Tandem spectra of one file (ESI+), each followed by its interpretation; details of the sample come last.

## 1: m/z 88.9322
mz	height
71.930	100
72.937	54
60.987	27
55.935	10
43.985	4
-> Reads as inorganic or metal-containing ion. Estimated probability 0.80. Elutes at 0.1 min.

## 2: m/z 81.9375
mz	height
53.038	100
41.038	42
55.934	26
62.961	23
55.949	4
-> Unassigned. Elutes at 0.1 min.

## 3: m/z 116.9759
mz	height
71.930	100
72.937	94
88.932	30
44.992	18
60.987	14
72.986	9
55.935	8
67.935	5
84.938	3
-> Reads as inorganic or metal-containing ion. Estimated probability 0.80. Elutes at 0.3 min.

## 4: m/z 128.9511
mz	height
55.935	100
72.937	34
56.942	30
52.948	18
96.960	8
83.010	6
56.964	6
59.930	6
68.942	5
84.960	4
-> Reads as inorganic or metal-containing ion. Estimated probability 0.80. Elutes at 0.3 min.

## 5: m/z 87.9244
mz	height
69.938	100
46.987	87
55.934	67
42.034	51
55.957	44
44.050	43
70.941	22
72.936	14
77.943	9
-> Reads as inorganic or metal-containing ion. Estimated probability 0.80. Elutes at 0.3 min.

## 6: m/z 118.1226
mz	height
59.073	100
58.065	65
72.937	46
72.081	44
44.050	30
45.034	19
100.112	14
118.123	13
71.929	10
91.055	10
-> Likely N,N-Diethylethanolamine, CCN(CC)CCO or a close isomer (C6H15NO, [M+H]+). Estimated probability 0.71. Elutes at 0.3 min.
Assigned peaks: 44.050 = C2H6N+ loss of C4H10O; 45.034 = C2H5O+ loss of C4H11N; 58.065 = C3H8N+ loss of C3H8O; 72.081 = C4H10N+ loss of C2H6O; 100.112 = C6H14N+ loss of H2O; 118.123 = C6H16NO+ (precursor)
Possible structures for C6H15NO [M+H]+ (probability): N,N-Diethylethanolamine, CCN(CC)CCO: 42%; other: 58%

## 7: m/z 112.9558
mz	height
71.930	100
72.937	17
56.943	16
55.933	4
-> Reads as inorganic or metal-containing ion. Estimated probability 0.80. Elutes at 0.3 min.

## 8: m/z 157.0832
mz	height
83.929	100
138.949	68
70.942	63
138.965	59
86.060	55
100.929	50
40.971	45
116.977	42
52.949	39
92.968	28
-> Reads as inorganic or metal-containing ion. A better scan would help confirm this. Estimated probability 0.78. Elutes at 0.4 min.

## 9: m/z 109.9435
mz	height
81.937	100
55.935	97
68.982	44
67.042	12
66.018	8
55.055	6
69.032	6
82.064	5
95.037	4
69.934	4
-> Reads as inorganic or metal-containing ion. Estimated probability 0.80. Elutes at 0.5 min.

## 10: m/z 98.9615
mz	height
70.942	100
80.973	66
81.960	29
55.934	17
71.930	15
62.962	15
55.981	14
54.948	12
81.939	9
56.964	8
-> Reads as inorganic or metal-containing ion. Estimated probability 0.80. Elutes at 0.5 min.

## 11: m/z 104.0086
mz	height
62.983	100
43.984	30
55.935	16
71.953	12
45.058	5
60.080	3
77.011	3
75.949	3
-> Reads as inorganic or metal-containing ion. Estimated probability 0.80. Elutes at 0.5 min.

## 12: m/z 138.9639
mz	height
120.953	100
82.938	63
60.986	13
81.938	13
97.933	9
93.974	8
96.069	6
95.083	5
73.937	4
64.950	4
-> Reads as inorganic or metal-containing ion. Estimated probability 0.80. Elutes at 0.6 min.

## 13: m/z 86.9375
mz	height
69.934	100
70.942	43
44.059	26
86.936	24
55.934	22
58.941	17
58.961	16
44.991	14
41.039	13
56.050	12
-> Unknown. Elutes at 0.6 min.

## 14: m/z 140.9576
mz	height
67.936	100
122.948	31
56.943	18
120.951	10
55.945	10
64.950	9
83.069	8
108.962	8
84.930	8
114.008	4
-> Reads as inorganic or metal-containing ion. Estimated probability 0.80. Elutes at 0.6 min.

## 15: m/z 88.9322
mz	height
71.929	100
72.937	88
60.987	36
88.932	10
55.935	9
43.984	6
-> Reads as inorganic or metal-containing ion. Estimated probability 0.80. Elutes at 0.6 min.

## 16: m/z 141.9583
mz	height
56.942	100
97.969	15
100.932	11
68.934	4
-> Reads as inorganic or metal-containing ion. Estimated probability 0.80. Elutes at 0.7 min.

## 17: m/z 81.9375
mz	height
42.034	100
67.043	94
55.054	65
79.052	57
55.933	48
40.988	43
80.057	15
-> Not annotated. Elutes at 0.7 min.

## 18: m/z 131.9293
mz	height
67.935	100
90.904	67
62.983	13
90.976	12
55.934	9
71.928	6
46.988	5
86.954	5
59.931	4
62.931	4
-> Reads as inorganic or metal-containing ion. Estimated probability 0.80. Elutes at 0.7 min.

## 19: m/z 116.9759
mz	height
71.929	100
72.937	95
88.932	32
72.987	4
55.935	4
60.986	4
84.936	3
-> Reads as inorganic or metal-containing ion. Estimated probability 0.80. Elutes at 0.8 min.

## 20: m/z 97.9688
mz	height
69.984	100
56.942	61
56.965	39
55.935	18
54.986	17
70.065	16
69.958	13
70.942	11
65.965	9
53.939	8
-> Reads as inorganic or metal-containing ion. Estimated probability 0.80. Elutes at 0.8 min.

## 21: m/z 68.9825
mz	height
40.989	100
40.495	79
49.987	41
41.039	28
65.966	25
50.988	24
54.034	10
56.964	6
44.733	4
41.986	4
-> Reads as inorganic or metal-containing ion. Estimated probability 0.80. Elutes at 0.8 min.

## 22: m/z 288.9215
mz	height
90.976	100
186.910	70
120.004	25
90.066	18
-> Reads as inorganic or metal-containing ion. Estimated probability 0.65. Elutes at 0.9 min.

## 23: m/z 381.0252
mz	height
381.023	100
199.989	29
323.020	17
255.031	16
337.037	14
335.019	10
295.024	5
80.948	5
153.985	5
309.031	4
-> Best ion formula, uncertain: C14H10ClF4N2O4+. Estimated probability 0.65. Elutes at 1.0 min.
Assigned peaks: 153.985 = C7H2ClFN+; 309.031 = C13H10ClF4O2+ loss of CN2O2; 323.020 = C12H8ClF4N2O2+ loss of C2H2O2; 335.019 = C13H8ClF4N2O2+ loss of CH2O2; 381.023 = C14H10ClF4N2O4+ (precursor)
Possible structures for C14H9ClF4N2O4 [M+H]+ (probability): flufenpyr, Cc1c(C(F)(F)F)cnn(-c2cc(OCC(=O)O)c(Cl)cc2F)c1=O: 20%; other: 80%

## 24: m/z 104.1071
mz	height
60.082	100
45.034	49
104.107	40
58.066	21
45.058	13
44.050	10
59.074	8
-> Ion formula C5H14NO+; adduct and structure open. A better scan would help confirm this. Estimated probability 0.98. Elutes at 1.1 min.
Assigned peaks: 45.034 = C2H5O+ loss of C3H9N; 58.066 = C3H8N+ loss of C2H6O; 60.082 = C3H10N+ loss of C2H4O; 104.107 = C5H14NO+ (precursor)

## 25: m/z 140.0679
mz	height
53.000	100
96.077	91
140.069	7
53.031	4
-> Best ion formula, uncertain: C5H11NNaO2+. Estimated probability 0.51. Elutes at 1.2 min.
Assigned peaks: 53.000 = CH2NaO+ loss of C4H9NO; 140.069 = C5H11NNaO2+ (precursor)
Possible structures for C5H11NO2 [M+Na]+ (probability): Amyl nitrite, CC(C)CCON=O: 26%; other: 74%

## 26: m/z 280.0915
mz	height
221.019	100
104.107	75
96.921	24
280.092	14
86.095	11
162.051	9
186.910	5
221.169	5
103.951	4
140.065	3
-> Ranked ion formulas (unconfirmed): C12H14N3O5+ 0.08. Mass differences fit C3H9N to 221.019. Elutes at 1.3 min.

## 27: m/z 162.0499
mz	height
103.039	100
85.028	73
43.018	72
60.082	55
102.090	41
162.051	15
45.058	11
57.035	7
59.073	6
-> No confident match or formula. Elutes at 1.3 min.

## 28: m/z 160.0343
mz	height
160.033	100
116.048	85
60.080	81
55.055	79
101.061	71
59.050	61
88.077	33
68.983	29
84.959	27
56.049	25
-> Fragments with one fitting formula: 56.049 C3H6N+. Elutes at 1.4 min.

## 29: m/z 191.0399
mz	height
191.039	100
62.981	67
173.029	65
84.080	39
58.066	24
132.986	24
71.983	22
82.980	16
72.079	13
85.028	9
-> Mass differences fit H2O to 173.029. Elutes at 1.4 min.

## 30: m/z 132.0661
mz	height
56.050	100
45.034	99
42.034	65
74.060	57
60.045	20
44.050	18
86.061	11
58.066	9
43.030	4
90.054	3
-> Best ion formula, uncertain: C5H10NO3+. This ion alone may not settle the call. Estimated probability 0.79. Elutes at 1.6 min.
Assigned peaks: 42.034 = C2H4N+ loss of C3H6O3; 44.050 = C2H6N+ loss of C3H4O3; 45.034 = C2H5O+ loss of C3H5NO2; 56.050 = C3H6N+ loss of C2H4O3; 58.066 = C3H8N+ loss of C2H2O3; 60.045 = C2H6NO+ loss of C3H4O2; 74.060 = C3H8NO+ loss of C2H2O2; 86.061 = C4H8NO+ loss of CH2O2

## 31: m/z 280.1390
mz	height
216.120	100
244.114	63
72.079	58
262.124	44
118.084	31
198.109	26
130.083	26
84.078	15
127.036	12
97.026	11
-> Ion formula C11H22NO7+; adduct and structure open. This ion alone may not settle the call. Elutes at 1.7 min.

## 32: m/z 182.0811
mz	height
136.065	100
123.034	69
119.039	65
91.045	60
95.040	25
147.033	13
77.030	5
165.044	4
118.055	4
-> Ion formula C9H12NO3+; adduct and structure open. Some main peaks are unassigned, so the spectrum may be mixed. Elutes at 2.0 min.

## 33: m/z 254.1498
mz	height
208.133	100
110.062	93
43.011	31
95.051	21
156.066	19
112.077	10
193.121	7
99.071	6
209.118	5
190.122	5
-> Best ion formula, uncertain: C12H20N3O3+. A better scan would help confirm this. Elutes at 2.2 min.

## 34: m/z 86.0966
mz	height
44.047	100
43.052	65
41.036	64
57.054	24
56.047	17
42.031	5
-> Ion formula C5H12N+; adduct and structure open. May be an in-source fragment. Some main peaks are unassigned, so the spectrum may be mixed. Elutes at 2.5 min.

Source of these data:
Species: Homo sapiens
Mass spectrometer: 6545 Q-TOF LC/MS
Study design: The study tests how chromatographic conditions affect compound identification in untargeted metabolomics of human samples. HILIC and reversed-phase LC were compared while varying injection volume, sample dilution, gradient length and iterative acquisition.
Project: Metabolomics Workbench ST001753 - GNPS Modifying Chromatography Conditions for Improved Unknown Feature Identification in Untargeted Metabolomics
